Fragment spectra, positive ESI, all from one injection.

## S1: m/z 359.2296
moz: 72.083 | int: 0.66; moz: 86.096 | int: 1.00 | assignment: C5H12N+; moz: 130.086 | int: 0.23 | assignment: C6H12NO2+; moz: 143.118 | int: 0.95 | assignment: C7H15N2O+; moz: 151.041 | int: 0.56 | assignment: C8H7O3+; moz: 152.038 | int: 0.16; moz: 170.057 | int: 0.16 | assignment: C6H8N3O3+ (loss of C10H23NO2); moz: 171.111 | int: 0.27; moz: 187.094 | int: 0.13; moz: 189.123 | int: 0.90 | assignment: C8H17N2O3+ (loss of C8H14N2O2); moz: 197.082 | int: 0.30; moz: 238.151 | int: 0.19; moz: 249.051 | int: 0.21; moz: 267.064 | int: 0.93; moz: 284.169 | int: 0.19; moz: 313.195 | int: 0.36; moz: 341.138 | int: 0.19; moz: 341.153 | int: 0.15
Best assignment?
Ion formula probably C16H31N4O5+. This spectrum alone may not be enough to confirm it. (p = 0.72). tR 220 s.
Chance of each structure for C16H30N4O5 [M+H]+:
Gln-Val-Leu, CC(C)CC(NC(=O)C(NC(=O)C(N)CCC(N)=O)C(C)C)C(=O)O: 10%
not listed: 90%

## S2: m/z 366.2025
moz: 55.058 | int: 0.07; moz: 72.082 | int: 0.31; moz: 103.054 | int: 0.07 | assignment: C8H7+; moz: 120.081 | int: 1.00 | assignment: C8H10N+; moz: 158.116 | int: 0.14; moz: 188.076 | int: 0.03; moz: 204.112 | int: 0.04; moz: 219.151 | int: 0.55 | assignment: C13H19N2O+ (loss of C5H9NO4); moz: 247.143 | int: 0.11 | assignment: C14H19N2O2+ (loss of C4H9NO3); moz: 249.122 | int: 0.20 | assignment: C13H17N2O3+ (loss of C5H11NO2); moz: 261.109 | int: 0.03; moz: 267.129 | int: 0.19; moz: 277.126 | int: 0.03; moz: 286.166 | int: 0.03; moz: 290.136 | int: 0.03; moz: 307.155 | int: 0.04; moz: 348.141 | int: 0.04; moz: 348.187 | int: 0.18
What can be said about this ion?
Ion C18H28N3O5+, likely [M+H]+ of C18H27N3O5; structure open. Likely class: Polypeptides. (p = 0.94). tR 220 s.
Chance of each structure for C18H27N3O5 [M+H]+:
Val-Phe-Thr, CC(C)C(N)C(=O)NC(Cc1ccccc1)C(=O)NC(C(=O)O)C(C)O: 30%
Phe-Val-Thr, CC(C)C(NC(=O)C(N)Cc1ccccc1)C(=O)NC(C(=O)O)C(C)O: 3%
not listed: 67%

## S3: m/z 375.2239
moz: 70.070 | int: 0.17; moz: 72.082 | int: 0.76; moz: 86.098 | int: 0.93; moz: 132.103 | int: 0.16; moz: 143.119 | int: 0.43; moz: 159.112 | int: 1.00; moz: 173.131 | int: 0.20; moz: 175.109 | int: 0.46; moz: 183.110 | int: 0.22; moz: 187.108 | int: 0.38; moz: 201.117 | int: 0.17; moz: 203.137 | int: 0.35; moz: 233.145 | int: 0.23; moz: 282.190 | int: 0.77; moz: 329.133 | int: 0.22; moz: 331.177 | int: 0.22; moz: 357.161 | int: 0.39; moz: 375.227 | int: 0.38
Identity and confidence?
Fragments with one fitting formula: 143.119 C7H15N2O+, 132.103 C6H14NO2+. tR 220 s.

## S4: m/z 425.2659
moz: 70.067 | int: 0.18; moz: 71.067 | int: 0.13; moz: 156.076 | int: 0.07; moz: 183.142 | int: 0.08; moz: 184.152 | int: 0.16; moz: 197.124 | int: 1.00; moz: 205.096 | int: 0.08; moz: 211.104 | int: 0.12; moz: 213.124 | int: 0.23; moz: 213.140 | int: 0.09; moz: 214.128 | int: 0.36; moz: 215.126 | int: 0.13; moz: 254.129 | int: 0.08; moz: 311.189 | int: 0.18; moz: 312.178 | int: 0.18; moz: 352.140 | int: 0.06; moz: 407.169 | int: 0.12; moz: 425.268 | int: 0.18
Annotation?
Ion C21H35N4O5+, likely [M+H]+ of C21H34N4O5; structure open. What was isolated is the M+2 isotope of that ion. (p = 0.81). tR 220 s.

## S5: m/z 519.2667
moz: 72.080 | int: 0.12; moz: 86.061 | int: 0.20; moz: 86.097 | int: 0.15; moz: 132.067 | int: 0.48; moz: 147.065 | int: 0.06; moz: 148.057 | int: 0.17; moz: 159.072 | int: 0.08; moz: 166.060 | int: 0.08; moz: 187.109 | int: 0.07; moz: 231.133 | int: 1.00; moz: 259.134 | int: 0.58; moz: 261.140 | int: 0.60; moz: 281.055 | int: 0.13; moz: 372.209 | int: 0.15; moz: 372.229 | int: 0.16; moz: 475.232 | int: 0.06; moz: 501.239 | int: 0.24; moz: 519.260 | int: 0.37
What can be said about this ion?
Fragments with one fitting formula: 132.067 C5H10NO3+, 86.097 C5H12N+, 86.061 C4H8NO+, 72.080 C4H10N+. tR 220 s.

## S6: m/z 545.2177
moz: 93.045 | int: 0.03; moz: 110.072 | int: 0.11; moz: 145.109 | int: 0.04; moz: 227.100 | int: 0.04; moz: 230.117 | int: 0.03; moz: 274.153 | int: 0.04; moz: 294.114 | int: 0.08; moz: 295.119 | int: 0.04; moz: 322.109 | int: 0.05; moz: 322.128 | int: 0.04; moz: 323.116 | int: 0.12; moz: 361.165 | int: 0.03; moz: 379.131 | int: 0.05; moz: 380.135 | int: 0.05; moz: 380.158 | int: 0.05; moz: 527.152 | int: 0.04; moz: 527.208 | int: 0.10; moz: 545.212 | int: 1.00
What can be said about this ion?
Neutral losses: H2O to 527.208. Fragments with one fitting formula: 93.045 C5H5N2+. tR 221 s.

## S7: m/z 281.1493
moz: 68.053 | int: 0.04; moz: 69.072 | int: 0.11; moz: 70.033 | int: 0.06; moz: 74.022 | int: 0.04; moz: 88.041 | int: 0.05 | assignment: C3H6NO2+ (loss of C11H15NO2); moz: 90.055 | int: 0.08 | assignment: C3H8NO2+ (loss of C11H13NO2); moz: 91.053 | int: 0.04; moz: 96.044 | int: 0.65 | assignment: C5H6NO+ (loss of C9H15NO3); moz: 98.056 | int: 0.06; moz: 103.055 | int: 0.07 | assignment: C8H7+ (loss of C6H14N2O4); moz: 120.079 | int: 0.21; moz: 130.063 | int: 0.04; moz: 151.029 | int: 0.03; moz: 152.079 | int: 0.03; moz: 154.081 | int: 0.04; moz: 235.136 | int: 0.05; moz: 235.147 | int: 0.06; moz: 281.152 | int: 1.00 | assignment: C14H21N2O4+ (precursor)
Identity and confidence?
Ion formula probably C14H21N2O4+. This ion alone may not settle the call. (p = 0.85). tR 221 s.

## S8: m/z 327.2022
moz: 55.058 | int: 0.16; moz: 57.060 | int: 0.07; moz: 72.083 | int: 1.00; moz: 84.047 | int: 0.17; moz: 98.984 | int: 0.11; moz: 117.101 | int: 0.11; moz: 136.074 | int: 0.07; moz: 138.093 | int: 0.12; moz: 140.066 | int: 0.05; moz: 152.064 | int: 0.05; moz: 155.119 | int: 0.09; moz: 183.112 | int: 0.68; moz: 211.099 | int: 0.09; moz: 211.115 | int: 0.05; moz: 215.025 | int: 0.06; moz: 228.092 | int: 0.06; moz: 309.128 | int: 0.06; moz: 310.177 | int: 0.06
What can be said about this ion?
Ion formula probably C15H27N4O4+. This ion alone may not settle the call. Much of the strong signal is not assigned to this ion. tR 221 s.

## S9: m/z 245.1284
moz: 117.058 | int: 0.03 | assignment: C8H7N+•; moz: 143.062 | int: 0.06 | assignment: C9H7N2+ (loss of C5H10O2); moz: 144.068 | int: 0.05 | assignment: C9H8N2+•; moz: 145.075 | int: 0.04 | assignment: C9H9N2+ (loss of C5H8O2); moz: 148.042 | int: 0.03; moz: 156.067 | int: 0.04; moz: 169.078 | int: 0.03 | assignment: C11H9N2+ (loss of C3H8O2); moz: 171.089 | int: 0.29; moz: 172.099 | int: 0.23 | assignment: C11H12N2+•; moz: 173.108 | int: 0.20 | assignment: C11H13N2+ (loss of C3H4O2); moz: 174.060 | int: 0.03; moz: 185.108 | int: 0.11 | assignment: C12H13N2+ (loss of C2H4O2); moz: 199.122 | int: 0.10 | assignment: C13H15N2+ (loss of CH2O2); moz: 201.062 | int: 0.04; moz: 216.090 | int: 0.05 | assignment: C12H12N2O2+•; moz: 228.108 | int: 0.03; moz: 230.100 | int: 0.03; moz: 245.128 | int: 1.00 | assignment: C14H17N2O2+ (precursor)
Which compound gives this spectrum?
Ion C14H17N2O2+, likely [M+H]+ of C14H16N2O2; structure open. (p = 0.83). tR 222 s.

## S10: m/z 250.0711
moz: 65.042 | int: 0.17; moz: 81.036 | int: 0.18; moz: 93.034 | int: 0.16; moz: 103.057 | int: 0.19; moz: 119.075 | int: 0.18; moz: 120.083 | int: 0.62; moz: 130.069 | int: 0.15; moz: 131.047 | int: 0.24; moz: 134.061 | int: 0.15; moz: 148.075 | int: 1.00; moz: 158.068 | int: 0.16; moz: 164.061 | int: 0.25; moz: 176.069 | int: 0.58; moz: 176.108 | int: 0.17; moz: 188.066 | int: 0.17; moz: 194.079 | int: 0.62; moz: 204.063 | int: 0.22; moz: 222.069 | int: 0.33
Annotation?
Unassigned. tR 222 s.

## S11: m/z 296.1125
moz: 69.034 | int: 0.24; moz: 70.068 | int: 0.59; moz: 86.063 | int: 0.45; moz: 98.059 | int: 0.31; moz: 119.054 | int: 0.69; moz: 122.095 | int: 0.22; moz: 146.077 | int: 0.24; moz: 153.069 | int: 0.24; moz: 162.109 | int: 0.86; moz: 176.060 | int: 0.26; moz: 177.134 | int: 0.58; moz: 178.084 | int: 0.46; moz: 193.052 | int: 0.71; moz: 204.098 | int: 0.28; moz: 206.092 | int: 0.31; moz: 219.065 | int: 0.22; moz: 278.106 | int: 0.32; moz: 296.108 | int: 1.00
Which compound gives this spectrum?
Ion formula probably C14H18NO6+. tR 222 s.

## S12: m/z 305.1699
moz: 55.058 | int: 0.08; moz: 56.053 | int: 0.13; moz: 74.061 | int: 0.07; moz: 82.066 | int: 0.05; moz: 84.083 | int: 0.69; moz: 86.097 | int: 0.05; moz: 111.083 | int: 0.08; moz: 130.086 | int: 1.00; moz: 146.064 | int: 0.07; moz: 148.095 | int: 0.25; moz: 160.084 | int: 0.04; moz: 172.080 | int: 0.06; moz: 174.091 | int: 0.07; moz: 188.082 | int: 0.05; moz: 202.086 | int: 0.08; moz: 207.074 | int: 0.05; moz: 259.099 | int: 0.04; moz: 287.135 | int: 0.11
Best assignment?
Fragments with one fitting formula: 86.097 C5H12N+, 82.066 C5H8N+, 74.061 C3H8NO+. tR 222 s.

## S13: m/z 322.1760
moz: 55.058 | int: 0.05; moz: 72.082 | int: 0.26; moz: 77.040 | int: 0.03; moz: 103.056 | int: 0.11; moz: 120.082 | int: 1.00 | assignment: C8H10N+; moz: 128.071 | int: 0.05 | assignment: C6H10NO2+ (loss of C10H14N2O2); moz: 129.069 | int: 0.04 | assignment: C10H9+ (loss of C6H15N3O4); moz: 186.097 | int: 0.03; moz: 202.092 | int: 0.03; moz: 219.149 | int: 0.29 | assignment: C13H19N2O+ (loss of C3H5NO3); moz: 223.109 | int: 0.27 | assignment: C11H15N2O3+ (loss of C5H9NO); moz: 230.086 | int: 0.03; moz: 235.072 | int: 0.05 | assignment: C11H11N2O4+ (loss of C5H13N); moz: 247.140 | int: 0.06; moz: 262.091 | int: 0.04; moz: 276.117 | int: 0.03; moz: 281.083 | int: 0.09; moz: 304.133 | int: 0.05
Best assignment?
[M+H]+ of C16H23N3O4; probably Val-Phe-Gly, CC(C)C(N)C(=O)NC(Cc1ccccc1)C(=O)NCC(=O)O or a near isomer. Likely class: Polypeptides. (p = 0.74). tR 223 s.
Chance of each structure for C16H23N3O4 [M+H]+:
Val-Phe-Gly, CC(C)C(N)C(=O)NC(Cc1ccccc1)C(=O)NCC(=O)O: 74%
not listed: 26%

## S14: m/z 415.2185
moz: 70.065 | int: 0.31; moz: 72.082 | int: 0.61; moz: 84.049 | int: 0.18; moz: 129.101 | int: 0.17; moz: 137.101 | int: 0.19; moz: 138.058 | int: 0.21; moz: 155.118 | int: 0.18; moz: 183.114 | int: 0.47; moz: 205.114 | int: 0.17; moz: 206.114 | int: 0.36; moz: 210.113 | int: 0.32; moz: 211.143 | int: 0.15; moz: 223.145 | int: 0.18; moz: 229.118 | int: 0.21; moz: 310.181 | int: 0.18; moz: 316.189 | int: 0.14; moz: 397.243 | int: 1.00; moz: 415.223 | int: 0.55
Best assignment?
Fragments with one fitting formula: 70.065 C4H8N+. Often a marker: 70.065 (proline immonium); isomers are possible. tR 223 s.

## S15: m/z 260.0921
moz: 68.051 | int: 0.06 | assignment: C4H6N+ (loss of C10H8O4); moz: 77.041 | int: 0.28; moz: 91.055 | int: 0.66 | assignment: C7H7+ (loss of C7H7NO4); moz: 95.048 | int: 0.17 | assignment: C6H7O+ (loss of C8H7NO3); moz: 96.045 | int: 1.00 | assignment: C5H6NO+ (loss of C9H8O3); moz: 103.055 | int: 0.22 | assignment: C8H7+ (loss of C6H7NO4); moz: 119.050 | int: 0.50 | assignment: C8H7O+ (loss of C6H7NO3); moz: 123.043 | int: 0.30 | assignment: C7H7O2+ (loss of C7H7NO2); moz: 130.067 | int: 0.06; moz: 147.042 | int: 0.13; moz: 158.059 | int: 0.05 | assignment: C10H8NO+ (loss of C4H6O3); moz: 165.055 | int: 0.14 | assignment: C9H9O3+ (loss of C5H5NO); moz: 188.068 | int: 0.21; moz: 214.128 | int: 0.05; moz: 217.078 | int: 0.05; moz: 245.057 | int: 0.08; moz: 245.077 | int: 0.10; moz: 260.091 | int: 0.42 | assignment: C14H14NO4+ (precursor)
Annotation?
Ion formula probably C14H14NO4+. (p = 0.83). tR 223 s.

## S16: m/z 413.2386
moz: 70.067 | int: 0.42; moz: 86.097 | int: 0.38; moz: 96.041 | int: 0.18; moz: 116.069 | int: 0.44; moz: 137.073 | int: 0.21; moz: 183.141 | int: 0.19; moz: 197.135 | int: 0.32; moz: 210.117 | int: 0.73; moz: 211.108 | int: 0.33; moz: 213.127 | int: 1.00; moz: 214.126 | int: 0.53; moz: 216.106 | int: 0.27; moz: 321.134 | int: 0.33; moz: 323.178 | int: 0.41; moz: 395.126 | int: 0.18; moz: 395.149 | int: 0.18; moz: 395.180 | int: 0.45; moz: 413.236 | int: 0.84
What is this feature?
Fragments with one fitting formula: 86.097 C5H12N+. Often a marker: 86.097 (leucine or isoleucine immonium); isomers are possible. tR 224 s.

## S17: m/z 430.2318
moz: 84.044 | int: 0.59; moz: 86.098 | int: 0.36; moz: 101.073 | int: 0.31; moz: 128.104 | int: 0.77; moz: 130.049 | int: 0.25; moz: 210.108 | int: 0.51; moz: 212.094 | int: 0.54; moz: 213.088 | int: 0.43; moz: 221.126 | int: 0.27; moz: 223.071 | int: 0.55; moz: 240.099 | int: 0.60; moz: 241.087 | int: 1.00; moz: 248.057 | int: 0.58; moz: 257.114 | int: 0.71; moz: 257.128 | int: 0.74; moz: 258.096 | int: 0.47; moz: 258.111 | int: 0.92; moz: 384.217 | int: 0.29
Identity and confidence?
No annotation. tR 224 s.

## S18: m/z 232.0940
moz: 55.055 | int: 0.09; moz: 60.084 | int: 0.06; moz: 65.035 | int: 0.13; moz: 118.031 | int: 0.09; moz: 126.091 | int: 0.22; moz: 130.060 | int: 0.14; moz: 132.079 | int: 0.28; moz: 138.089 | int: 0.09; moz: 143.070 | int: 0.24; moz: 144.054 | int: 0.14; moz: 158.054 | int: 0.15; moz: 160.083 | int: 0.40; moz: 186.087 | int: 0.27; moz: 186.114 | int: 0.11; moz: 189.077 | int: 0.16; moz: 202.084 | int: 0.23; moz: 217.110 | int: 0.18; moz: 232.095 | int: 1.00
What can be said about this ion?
Neutral losses: CH2O to 202.084. Fragments with one fitting formula: 55.055 C4H7+. tR 224 s.

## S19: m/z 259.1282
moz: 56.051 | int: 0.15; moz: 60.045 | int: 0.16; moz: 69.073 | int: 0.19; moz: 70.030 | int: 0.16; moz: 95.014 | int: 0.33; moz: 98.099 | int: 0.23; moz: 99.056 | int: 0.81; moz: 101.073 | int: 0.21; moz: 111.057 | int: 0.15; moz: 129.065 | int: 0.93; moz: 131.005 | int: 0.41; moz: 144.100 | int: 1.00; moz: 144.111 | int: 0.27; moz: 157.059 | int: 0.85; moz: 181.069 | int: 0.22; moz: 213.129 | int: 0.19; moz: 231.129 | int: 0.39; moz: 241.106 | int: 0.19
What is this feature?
Ion formula probably C11H19N2O5+. tR 224 s.

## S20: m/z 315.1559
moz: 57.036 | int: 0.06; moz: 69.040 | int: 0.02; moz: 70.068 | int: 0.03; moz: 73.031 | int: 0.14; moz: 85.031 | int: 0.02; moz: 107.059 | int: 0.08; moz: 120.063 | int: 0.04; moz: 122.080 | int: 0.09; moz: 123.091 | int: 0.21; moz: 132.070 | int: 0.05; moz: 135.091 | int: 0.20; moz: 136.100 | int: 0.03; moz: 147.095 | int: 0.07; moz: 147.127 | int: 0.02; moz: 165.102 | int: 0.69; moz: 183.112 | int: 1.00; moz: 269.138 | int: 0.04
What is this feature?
Candidate ion formulas, none certain: C14H23N2O6+ 0.09. tR 224 s.

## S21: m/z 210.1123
moz: 55.021 | int: 0.16; moz: 55.057 | int: 0.03; moz: 59.051 | int: 0.03; moz: 68.052 | int: 0.17; moz: 69.072 | int: 0.12; moz: 73.031 | int: 0.16; moz: 73.067 | int: 0.05; moz: 78.036 | int: 0.11; moz: 96.045 | int: 1.00 | assignment: C5H6NO+ (loss of C6H10O2); moz: 122.059 | int: 0.02; moz: 210.111 | int: 0.30 | assignment: C11H16NO3+ (precursor)
Which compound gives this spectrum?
Ion formula probably C11H16NO3+. This spectrum alone may not be enough to confirm it. (p = 0.70). tR 225 s.

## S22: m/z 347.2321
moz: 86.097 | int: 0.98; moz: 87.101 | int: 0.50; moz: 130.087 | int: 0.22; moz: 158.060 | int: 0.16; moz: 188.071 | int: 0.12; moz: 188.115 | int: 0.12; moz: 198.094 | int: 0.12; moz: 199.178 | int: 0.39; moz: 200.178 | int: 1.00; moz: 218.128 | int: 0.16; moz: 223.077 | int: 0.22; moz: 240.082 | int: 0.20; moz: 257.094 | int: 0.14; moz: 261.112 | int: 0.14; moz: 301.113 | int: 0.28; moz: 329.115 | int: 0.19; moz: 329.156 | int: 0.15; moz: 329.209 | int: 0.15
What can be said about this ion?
Ion formula probably C20H31N2O3+. tR 225 s.

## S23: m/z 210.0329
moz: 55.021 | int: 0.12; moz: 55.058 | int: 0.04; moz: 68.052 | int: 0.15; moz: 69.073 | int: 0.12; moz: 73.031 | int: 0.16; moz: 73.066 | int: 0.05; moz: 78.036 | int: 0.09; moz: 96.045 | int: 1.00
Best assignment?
Fragments with one fitting formula: 96.045 C5H6NO+. Candidate ion formulas, none certain: C8H8N3O2S+ 0.15. tR 226 s.

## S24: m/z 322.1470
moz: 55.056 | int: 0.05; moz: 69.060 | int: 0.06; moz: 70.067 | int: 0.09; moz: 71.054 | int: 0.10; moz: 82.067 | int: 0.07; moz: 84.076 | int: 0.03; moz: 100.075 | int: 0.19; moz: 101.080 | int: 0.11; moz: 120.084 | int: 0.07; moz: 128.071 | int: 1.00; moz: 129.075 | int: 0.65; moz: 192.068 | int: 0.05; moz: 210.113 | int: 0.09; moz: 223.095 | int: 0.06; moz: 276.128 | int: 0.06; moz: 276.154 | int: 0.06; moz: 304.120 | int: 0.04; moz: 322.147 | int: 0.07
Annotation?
Ion C16H21N2O5+, likely [M+H]+ of C16H20N2O5; structure open. Likely class: Carboxylic acids and derivatives. What was isolated is the M+1 isotope of that ion. (p = 0.84). tR 226 s.

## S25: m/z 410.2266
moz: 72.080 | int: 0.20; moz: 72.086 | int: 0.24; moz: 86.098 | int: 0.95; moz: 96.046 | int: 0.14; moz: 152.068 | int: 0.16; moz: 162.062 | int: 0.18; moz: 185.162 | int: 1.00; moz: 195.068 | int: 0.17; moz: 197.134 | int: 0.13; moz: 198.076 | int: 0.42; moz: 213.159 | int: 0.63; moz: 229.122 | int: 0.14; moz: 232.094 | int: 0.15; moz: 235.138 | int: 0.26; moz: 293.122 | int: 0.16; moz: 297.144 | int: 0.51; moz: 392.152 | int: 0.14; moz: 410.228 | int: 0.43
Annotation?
Fragments with one fitting formula: 86.098 C5H12N+. Often a marker: 86.098 (leucine or isoleucine immonium); isomers are possible. tR 226 s.

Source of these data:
Source given for the study: vinegar
Acquired on: Agilent 5977B,  TripleTOF5600
Run details: material: commercial vinegar
Project: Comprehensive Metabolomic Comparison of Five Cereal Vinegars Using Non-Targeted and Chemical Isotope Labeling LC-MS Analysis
